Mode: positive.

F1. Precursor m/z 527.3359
55.055|13;
57.071|25;
67.055|16;
71.086|14;
79.055|10;
81.034|16;
81.071|14;
88.040|39;
89.060|14;
91.055|377 C7H7+;
98.985|15;
104.063|26;
105.070|175 C8H9+;
106.050|13;
133.101|999 C10H13+;
147.081|53 C10H11O+;
153.091|14;
155.011|14;
342.308|44;
422.275|16
Likely formula C32H46O6 ([M+H]+, ion C32H47O6+). Estimated probability 0.77. Observed at 207 s.

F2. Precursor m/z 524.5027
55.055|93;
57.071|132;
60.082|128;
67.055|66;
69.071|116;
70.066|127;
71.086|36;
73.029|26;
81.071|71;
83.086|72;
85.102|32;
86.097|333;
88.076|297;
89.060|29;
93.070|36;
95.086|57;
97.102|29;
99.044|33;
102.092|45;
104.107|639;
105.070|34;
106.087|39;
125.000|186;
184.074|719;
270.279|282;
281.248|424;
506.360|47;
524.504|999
Small ions: 106.087 C4H12NO2+, 104.107 C5H14NO+, 102.092 C5H12NO+, 95.086 C7H11+, 88.076 C4H10NO+, 86.097 C5H12N+, 83.086 C6H11+, 81.071 C6H9+, 71.086 C5H11+, 70.066 C4H8N+, 69.071 C5H9+, 67.055 C5H7+, 60.082 C3H10N+, 57.071 C4H9+, 55.055 C4H7+. Commonly read as 104.107 (choline), 70.066 (proline immonium), though other structures fit. Formula: undetermined. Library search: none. Observed at 225 s.

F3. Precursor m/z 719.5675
60.082|59 C3H10N+;
71.074|29;
86.097|293 C5H12N+;
98.985|28;
104.107|37;
125.000|210 C2H6O4P+;
184.074|999 C5H15NO4P+;
185.077|11;
719.572|12 precursor
Likely formula C39H79N2O7P ([M+H]+, ion C39H80N2O7P+). Estimated probability 0.87. Observed at 227 s.

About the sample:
Organism: Mus musculus
Instrument: Q Exactive Plus
Sample: method: C8 reverse phase, positive polarity, ddMS2, Q Exactive Plus; extract: methanol-water then dichloromethane-methanol; latitude and longitude as deposited: 35.19 N, 97.44 W; treatment: influenza A virus infection; health: influenza; material: lung tissue
Title: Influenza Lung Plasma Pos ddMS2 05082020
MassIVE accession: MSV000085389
